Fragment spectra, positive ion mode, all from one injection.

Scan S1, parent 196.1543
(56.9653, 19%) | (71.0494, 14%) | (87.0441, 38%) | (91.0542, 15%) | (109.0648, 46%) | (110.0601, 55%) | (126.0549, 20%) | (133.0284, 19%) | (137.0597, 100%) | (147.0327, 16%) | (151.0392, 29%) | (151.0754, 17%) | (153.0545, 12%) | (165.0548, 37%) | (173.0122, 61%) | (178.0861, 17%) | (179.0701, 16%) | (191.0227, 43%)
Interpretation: The ion is C8H22NO4+. A better scan would help confirm this. Some main peaks are unassigned, so the spectrum may be mixed. RT = 25 s

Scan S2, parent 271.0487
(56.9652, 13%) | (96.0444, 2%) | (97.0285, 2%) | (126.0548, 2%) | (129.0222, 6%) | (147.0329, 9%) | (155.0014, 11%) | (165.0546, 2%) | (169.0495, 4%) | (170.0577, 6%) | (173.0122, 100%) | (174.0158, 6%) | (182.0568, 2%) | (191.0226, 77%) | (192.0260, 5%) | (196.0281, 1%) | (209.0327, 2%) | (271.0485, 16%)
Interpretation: Reads as metal adduct ion. RT = 27 s

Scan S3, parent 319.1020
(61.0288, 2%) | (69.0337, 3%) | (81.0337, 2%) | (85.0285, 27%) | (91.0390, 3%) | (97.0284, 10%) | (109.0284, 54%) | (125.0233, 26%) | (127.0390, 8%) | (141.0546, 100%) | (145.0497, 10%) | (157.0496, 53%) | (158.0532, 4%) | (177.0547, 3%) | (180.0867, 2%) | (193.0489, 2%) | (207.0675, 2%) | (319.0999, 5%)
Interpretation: Ion formula probably C11H20NaO9+. A better scan would help confirm this. RT = 24 s.
Assigned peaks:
  85.0285 C4H5O2+
  97.0284 C5H5O2+
  109.0284 C6H5O2+
  125.0233 C6H5O3+ loss of C5H15NaO6
  127.0390 C6H7O3+ loss of C5H13NaO6
  141.0546 C7H9O3+ loss of C4H11NaO6
  145.0497 C6H9O4+ loss of C5H11NaO5
  157.0496 C7H9O4+ loss of C4H11NaO5
  319.0999 C11H20NaO9+ (precursor)

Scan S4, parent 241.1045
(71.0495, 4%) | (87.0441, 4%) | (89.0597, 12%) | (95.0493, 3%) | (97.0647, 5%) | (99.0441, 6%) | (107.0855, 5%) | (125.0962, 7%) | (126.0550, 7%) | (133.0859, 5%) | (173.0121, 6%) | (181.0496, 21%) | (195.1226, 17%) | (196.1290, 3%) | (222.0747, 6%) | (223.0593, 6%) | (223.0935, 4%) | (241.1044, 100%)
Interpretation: Ion formula probably C10H18NaO5+. Another ion of the same compound would help confirm this. RT = 29 s

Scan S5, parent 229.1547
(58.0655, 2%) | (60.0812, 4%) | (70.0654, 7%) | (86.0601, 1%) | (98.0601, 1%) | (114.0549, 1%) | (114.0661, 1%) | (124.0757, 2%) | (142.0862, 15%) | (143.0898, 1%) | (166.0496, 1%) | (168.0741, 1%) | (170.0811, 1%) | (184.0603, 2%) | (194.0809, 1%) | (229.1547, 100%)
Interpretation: Likely Tmap, CC(C(=O)N1CCCC1C(=O)[O-])[N+](C)(C)C (C11H21N2O3, [M]+). RT = 22 s.
Assigned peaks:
  58.0655 C3H8N+ loss of C8H13NO3
  60.0812 C3H10N+ protonated trimethylamine
  70.0654 C4H8N+ pyrrolinium (proline/pyrrolidine immonium)
  86.0601 C4H8NO+ loss of C7H13NO2
  98.0601 C5H8NO+ loss of C6H13NO2
  114.0549 C5H8NO2+ loss of C6H13NO
  124.0757 C7H10NO+ loss of C4H11NO2
  142.0862 C7H12NO2+ loss of C4H9NO
  170.0811 C8H12NO3+ loss of C3H9N
  229.1547 C11H21N2O3+ (precursor)
Candidates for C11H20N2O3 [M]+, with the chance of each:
  Tmap, CC(C(=O)N1CCCC1C(=O)[O-])[N+](C)(C)C 0.78
  something else 0.22

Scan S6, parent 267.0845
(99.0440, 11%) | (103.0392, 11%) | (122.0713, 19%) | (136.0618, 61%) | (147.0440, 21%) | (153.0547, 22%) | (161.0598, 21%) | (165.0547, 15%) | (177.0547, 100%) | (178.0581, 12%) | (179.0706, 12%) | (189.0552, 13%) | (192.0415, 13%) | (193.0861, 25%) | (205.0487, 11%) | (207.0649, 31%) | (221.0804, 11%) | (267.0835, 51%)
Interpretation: Losses from the precursor: CH2O2 to 221.0804, C2H4O2 to 207.0649. Small ions: 103.0392 C4H7O3+. RT = 25 s

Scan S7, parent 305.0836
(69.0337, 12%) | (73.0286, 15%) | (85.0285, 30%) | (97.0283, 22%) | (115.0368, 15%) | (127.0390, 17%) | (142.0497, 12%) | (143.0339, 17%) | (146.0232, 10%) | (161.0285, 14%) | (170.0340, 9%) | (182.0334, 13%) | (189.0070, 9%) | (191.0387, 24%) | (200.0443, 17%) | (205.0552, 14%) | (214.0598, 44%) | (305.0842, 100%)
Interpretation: Probably not a sample metabolite as such: calcium adduct ion, CaC10H21N2O4S+. RT = 20 s

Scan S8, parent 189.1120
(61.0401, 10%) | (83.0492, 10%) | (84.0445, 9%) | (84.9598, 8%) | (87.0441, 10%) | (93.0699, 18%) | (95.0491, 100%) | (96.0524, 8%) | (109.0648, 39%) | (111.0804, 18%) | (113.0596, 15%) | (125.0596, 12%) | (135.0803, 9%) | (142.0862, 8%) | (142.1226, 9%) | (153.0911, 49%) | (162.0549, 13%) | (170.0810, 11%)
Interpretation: Ion C9H17O4+, likely [M+H]+ of C9H16O4; structure open. RT = 26 s.
Assigned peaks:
  83.0492 C5H7O+ loss of C4H10O3
  87.0441 C4H7O2+ loss of C5H10O2
  93.0699 C7H9+ loss of C2H8O4
  95.0491 C6H7O+ loss of C3H10O3
  109.0648 C7H9O+ loss of C2H8O3
  111.0804 C7H11O+ loss of C2H6O3
  113.0596 C6H9O2+ loss of C3H8O2
  125.0596 C7H9O2+ loss of C2H8O2
  153.0911 C9H13O2+ loss of 2 H2O

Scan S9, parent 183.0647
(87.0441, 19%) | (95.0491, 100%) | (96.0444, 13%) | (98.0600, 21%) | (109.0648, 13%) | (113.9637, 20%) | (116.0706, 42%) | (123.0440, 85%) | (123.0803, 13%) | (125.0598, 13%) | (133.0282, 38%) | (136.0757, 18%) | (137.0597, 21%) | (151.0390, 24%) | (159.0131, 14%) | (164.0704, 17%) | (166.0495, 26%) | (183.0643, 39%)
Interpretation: The ion is C9H11O4+. A better scan would help confirm this. RT = 23 s.
Assigned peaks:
  87.0441 C4H7O2+ loss of C5H4O2
  95.0491 C6H7O+ loss of C3H4O3
  109.0648 C7H9O+ loss of C2H2O3
  123.0440 C7H7O2+ loss of C2H4O2
  125.0598 C7H9O2+ loss of C2H2O2
  133.0282 C8H5O2+ loss of CH6O2
  137.0597 C8H9O2+ loss of CH2O2
  151.0390 C8H7O3+ loss of CH4O
  183.0643 C9H11O4+ (precursor)
Candidates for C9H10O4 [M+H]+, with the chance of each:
  Syringaldehyde, COc1cc(C=O)cc(OC)c1O 0.31
  something else 0.69

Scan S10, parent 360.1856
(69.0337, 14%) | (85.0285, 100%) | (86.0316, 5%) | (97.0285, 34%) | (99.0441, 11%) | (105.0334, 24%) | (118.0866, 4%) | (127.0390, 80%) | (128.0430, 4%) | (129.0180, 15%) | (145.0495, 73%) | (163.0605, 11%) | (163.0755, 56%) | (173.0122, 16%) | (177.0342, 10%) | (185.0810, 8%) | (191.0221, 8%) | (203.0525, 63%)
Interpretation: Ion C13H30NO10+, likely [M+NH4]+ of C13H26O10; structure open. A better scan would help confirm this. RT = 26 s.
Assigned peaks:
  69.0337 C4H5O+
  85.0285 C4H5O2+
  97.0285 C5H5O2+
  99.0441 C5H7O2+
  105.0334 C7H5O+
  127.0390 C6H7O3+
  129.0180 C5H5O4+
  145.0495 C6H9O4+
  163.0605 C6H11O5+ loss of C7H19NO5
  163.0755 C10H11O2+ loss of C3H19NO8
  185.0810 C9H13O4+ loss of C4H17NO6

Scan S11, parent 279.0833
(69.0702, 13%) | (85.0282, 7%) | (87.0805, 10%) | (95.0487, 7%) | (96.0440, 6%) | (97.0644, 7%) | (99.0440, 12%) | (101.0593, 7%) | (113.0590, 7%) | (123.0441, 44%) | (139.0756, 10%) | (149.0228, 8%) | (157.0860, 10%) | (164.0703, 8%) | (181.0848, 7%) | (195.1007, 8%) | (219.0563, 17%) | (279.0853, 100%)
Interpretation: Ion formula probably C12H16NaO6+. A better scan would help confirm this. RT = 28 s.
Assigned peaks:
  69.0702 C5H9+
  85.0282 C4H5O2+ loss of C8H11NaO4
  87.0805 C5H11O+ loss of C7H5NaO5
  95.0487 C6H7O+ loss of C6H9NaO5
  97.0644 C6H9O+ loss of C6H7NaO5
  99.0440 C5H7O2+ loss of C7H9NaO4
  101.0593 C5H9O2+ loss of C7H7NaO4
  113.0590 C6H9O2+ loss of C6H7NaO4
  123.0441 C7H7O2+ loss of C5H9NaO4
  139.0756 C8H11O2+ loss of C4H5NaO4
  149.0228 C8H5O3+ loss of C4H11NaO3
  157.0860 C8H13O3+ loss of C4H3NaO3
  181.0848 C10H13O3+ loss of C2H3NaO3
  195.1007 C11H15O3+ loss of CHNaO3
  279.0853 C12H16NaO6+ (precursor)
Candidates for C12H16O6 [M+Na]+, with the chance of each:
  phenylglucoside, OCC1OC(Oc2ccccc2)C(O)C(O)C1O 0.18
  2-(hydroxymethyl)-5-(4-methoxyphenoxy)oxolane-3,4-diol, COc1ccc(OC2OC(CO)C(O)C2O)cc1 0.04
  2-(hydroxymethyl)-5-(2-methoxyphenoxy)oxolane-3,4-diol, COc1ccccc1OC1OC(CO)C(O)C1O 0.03
  something else 0.75

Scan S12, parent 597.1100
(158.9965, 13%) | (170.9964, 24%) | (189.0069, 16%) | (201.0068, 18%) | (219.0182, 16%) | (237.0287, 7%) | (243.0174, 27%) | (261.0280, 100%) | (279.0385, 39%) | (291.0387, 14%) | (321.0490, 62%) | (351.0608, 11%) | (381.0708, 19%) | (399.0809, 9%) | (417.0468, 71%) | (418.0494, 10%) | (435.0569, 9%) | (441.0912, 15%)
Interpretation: Losses from the precursor: C6H12O6 to 417.0468. RT = 19 s

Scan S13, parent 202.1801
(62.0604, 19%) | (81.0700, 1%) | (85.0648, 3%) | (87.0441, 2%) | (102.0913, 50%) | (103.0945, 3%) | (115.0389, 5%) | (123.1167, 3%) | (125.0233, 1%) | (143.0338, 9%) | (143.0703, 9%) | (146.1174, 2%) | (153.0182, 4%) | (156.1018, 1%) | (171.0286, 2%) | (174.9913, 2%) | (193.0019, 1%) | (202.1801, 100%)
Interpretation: Likely 4-Hydroxy-1-(2-hydroxyethyl)-2,2,6,6-tetramethylpiperidine, CC1(C)CC(O)CC(C)(C)N1CCO (C11H23NO2, [M+H]+). Likely class: Piperidines. RT = 21 s.
Assigned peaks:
  62.0604 C2H8NO+ loss of C9H16O
  85.0648 C5H9O+ loss of C6H15NO
  87.0441 C4H7O2+ loss of C7H17N
  102.0913 C5H12NO+ loss of C6H12O
  123.1167 C9H15+ loss of C2H9NO2
  202.1801 C11H24NO2+ (precursor)
Candidates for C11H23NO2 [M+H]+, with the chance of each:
  4-Hydroxy-1-(2-hydroxyethyl)-2,2,6,6-tetramethylpiperidine, CC1(C)CC(O)CC(C)(C)N1CCO 0.73
  1-(2-hydroxyethyl)-2,2,5,6-tetramethylpiperidin-4-ol, CC1C(O)CC(C)(C)N(CCO)C1C 0.04
  1-(2-hydroxyethyl)-2,2,5,5-tetramethylpiperidin-4-ol, CC1(C)CN(CCO)C(C)(C)CC1O 0.04
  something else 0.19

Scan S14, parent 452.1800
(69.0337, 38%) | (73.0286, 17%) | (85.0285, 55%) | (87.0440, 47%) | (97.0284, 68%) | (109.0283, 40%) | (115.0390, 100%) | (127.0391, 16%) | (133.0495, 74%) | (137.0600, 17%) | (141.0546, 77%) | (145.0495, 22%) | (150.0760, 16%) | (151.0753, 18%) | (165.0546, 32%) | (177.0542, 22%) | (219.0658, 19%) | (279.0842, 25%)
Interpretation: Formula candidates: C24H26N3O6+ (score 0.12, explains 97%). Small ions: 115.0390 C5H7O3+, 87.0440 C4H7O2+, 85.0285 C4H5O2+, 73.0286 C3H5O2+. RT = 29 s

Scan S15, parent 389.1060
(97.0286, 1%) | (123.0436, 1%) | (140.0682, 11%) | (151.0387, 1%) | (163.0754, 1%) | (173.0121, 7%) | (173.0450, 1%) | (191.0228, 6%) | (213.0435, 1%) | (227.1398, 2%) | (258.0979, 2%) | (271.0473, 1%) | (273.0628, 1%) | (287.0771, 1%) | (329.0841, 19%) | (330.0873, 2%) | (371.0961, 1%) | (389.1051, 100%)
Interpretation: Ion formula probably C14H22NaO11+. Another ion of the same compound would help confirm this. RT = 29 s

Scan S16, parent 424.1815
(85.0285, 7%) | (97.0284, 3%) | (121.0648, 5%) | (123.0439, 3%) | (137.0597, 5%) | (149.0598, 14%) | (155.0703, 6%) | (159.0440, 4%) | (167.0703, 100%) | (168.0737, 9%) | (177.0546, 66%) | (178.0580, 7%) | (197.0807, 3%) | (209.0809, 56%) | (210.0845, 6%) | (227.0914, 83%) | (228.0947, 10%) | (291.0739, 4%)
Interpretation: Tentatively COc1cc(C(O)C(CO)OC2OC(CO)C(O)C(O)C2O)cc(OC)c1O or a related isomer (C17H26O11, [M+NH4]+). RT = 22 s.
Assigned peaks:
  85.0285 C4H5O2+
  121.0648 C8H9O+
  137.0597 C8H9O2+
  149.0598 C9H9O2+
  155.0703 C8H11O3+
  159.0440 C10H7O2+
  167.0703 C9H11O3+
  177.0546 C10H9O3+
  209.0809 C11H13O4+
  227.0914 C11H15O5+ loss of C6H15NO6
Candidates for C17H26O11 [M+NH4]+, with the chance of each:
  COc1cc(C(O)C(O)CO)cc(OC)c1OC1OC(CO)C(O)C(O)C1O 0.15
  COc1cc(C(O)C(CO)OC2OC(CO)C(O)C(O)C2O)cc(OC)c1O 0.13
  COc1cc(C(OC2OC(CO)C(O)C(O)C2O)C(O)CO)cc(OC)c1O 0.12
  COc1cc(C(O)C(O)COC2OC(CO)C(O)C(O)C2O)cc(OC)c1O 0.03
  something else 0.57

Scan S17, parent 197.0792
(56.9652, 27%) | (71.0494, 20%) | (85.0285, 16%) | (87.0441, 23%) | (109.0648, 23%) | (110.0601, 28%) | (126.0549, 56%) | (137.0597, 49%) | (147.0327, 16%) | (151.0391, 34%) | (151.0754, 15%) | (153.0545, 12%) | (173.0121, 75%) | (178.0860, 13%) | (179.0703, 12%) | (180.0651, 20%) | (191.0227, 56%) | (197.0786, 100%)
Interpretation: Small ions: 87.0441 C4H7O2+, 85.0285 C4H5O2+. RT = 26 s

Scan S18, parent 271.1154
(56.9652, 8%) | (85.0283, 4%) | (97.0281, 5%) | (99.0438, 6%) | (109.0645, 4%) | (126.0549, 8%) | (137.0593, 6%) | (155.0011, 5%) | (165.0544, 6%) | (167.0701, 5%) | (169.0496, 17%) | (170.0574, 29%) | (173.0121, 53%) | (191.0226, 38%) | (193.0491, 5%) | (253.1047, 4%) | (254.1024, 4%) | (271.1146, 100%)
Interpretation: Ion formula probably C11H20NaO6+. A better scan would help confirm this. RT = 30 s

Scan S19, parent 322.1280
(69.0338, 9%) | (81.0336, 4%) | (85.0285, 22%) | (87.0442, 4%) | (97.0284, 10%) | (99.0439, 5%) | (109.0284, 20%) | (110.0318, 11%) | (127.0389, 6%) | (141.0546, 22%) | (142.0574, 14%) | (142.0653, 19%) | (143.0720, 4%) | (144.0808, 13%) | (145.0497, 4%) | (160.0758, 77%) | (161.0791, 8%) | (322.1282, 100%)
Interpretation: Ion C16H20NO6+, likely [M+H]+ of C16H19NO6; structure open. RT = 25 s.
Assigned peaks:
  69.0338 C4H5O+
  81.0336 C5H5O+
  85.0285 C4H5O2+
  87.0442 C4H7O2+
  97.0284 C5H5O2+
  99.0439 C5H7O2+
  109.0284 C6H5O2+
  127.0389 C6H7O3+ loss of C10H13NO3
  141.0546 C7H9O3+ loss of C9H11NO3
  142.0653 C10H8N+ loss of C6H12O6
  144.0808 C10H10N+ loss of C6H10O6
  145.0497 C6H9O4+ loss of C10H11NO2
  160.0758 C10H10NO+ loss of C6H10O5
  322.1282 C16H20NO6+ (precursor)

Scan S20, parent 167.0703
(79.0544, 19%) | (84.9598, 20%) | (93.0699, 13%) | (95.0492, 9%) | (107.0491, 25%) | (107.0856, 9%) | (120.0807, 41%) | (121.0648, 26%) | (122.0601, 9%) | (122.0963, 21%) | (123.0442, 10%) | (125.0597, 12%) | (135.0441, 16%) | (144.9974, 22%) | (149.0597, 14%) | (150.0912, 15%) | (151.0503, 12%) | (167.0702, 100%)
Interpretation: Losses from the precursor: H2O to 149.0597, CH4O to 135.0441, CH2O2 to 121.0648, C2H4O2 to 107.0491. Small ions: 107.0856 C8H11+, 93.0699 C7H9+, 79.0544 C6H7+. RT = 27 s

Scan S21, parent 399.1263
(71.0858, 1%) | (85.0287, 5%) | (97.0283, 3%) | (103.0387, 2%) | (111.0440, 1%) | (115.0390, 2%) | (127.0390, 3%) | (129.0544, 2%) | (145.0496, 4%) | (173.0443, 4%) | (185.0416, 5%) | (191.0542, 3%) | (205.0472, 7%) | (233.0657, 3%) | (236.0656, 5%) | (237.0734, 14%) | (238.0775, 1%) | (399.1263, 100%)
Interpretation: Ion C16H24NaO10+, likely [M+Na]+ of C16H24O10; structure open. RT = 24 s.
Assigned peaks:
  71.0858 C5H11+
  85.0287 C4H5O2+
  97.0283 C5H5O2+
  103.0387 C4H7O3+
  111.0440 C6H7O2+
  115.0390 C5H7O3+
  127.0390 C6H7O3+
  129.0544 C6H9O3+
  145.0496 C6H9O4+
  173.0443 C7H9O5+
  185.0416 C6H10NaO5+
  191.0542 C7H11O6+
  205.0472 C9H10NaO4+ loss of C7H14O6
  233.0657 C9H13O7+ loss of C7H11NaO3
  236.0656 C10H13NaO5+•
  237.0734 C10H14NaO5+ loss of C6H10O5
  399.1263 C16H24NaO10+ (precursor)

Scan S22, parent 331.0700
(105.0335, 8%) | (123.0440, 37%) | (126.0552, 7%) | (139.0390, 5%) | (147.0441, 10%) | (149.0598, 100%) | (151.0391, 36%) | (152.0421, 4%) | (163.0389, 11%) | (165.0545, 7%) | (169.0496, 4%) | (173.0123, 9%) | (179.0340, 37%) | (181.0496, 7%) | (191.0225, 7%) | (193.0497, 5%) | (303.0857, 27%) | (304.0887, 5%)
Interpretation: Probably not a sample metabolite as such: calcium adduct ion, CaC12H19O8+. RT = 28 s

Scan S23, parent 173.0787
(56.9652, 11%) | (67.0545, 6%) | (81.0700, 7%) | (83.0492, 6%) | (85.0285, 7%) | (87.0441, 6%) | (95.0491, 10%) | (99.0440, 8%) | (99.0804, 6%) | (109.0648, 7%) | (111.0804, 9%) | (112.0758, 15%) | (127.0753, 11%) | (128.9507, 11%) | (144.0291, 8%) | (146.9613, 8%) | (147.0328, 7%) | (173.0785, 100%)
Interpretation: Ion formula probably C6H14NaO4+. A better scan would help confirm this. RT = 25 s

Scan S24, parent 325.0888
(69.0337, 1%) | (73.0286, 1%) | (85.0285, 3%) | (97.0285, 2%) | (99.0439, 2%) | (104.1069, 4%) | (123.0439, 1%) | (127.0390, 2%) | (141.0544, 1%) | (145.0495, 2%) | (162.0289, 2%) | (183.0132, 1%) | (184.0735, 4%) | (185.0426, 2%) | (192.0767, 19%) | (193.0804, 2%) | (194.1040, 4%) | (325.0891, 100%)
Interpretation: Ion formula probably C13H18NaO8+. RT = 27 s.
Assigned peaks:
  69.0337 C4H5O+
  85.0285 C4H5O2+
  97.0285 C5H5O2+
  99.0439 C5H7O2+
  123.0439 C7H7O2+
  127.0390 C6H7O3+ loss of C7H11NaO5
  141.0544 C7H9O3+ loss of C6H9NaO5
  145.0495 C6H9O4+ loss of C7H9NaO4
  183.0132 C4H7O8+ loss of C9H11Na
  184.0735 C9H12O4+•
  185.0426 C6H10NaO5+ loss of C7H8O3
  325.0891 C13H18NaO8+ (precursor)

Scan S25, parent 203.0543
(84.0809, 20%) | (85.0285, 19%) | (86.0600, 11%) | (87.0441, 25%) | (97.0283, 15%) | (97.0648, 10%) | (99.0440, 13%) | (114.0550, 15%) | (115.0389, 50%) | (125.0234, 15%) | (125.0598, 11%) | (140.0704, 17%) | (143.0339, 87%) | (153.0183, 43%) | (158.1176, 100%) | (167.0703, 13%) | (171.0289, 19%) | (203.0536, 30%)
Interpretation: Losses from the precursor: CH4O to 171.0289, C2H4O2 to 143.0339. Small ions: 115.0389 C5H7O3+, 87.0441 C4H7O2+, 85.0285 C4H5O2+. RT = 25 s

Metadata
Species: Homo sapiens
MS platform: Q Exactive
Study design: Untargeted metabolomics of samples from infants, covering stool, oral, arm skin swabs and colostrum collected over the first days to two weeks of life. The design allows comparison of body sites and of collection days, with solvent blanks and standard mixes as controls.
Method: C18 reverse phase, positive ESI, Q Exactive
Material: oral cavity swab
Extract: ethanol-water (9:1)
Time: day 4
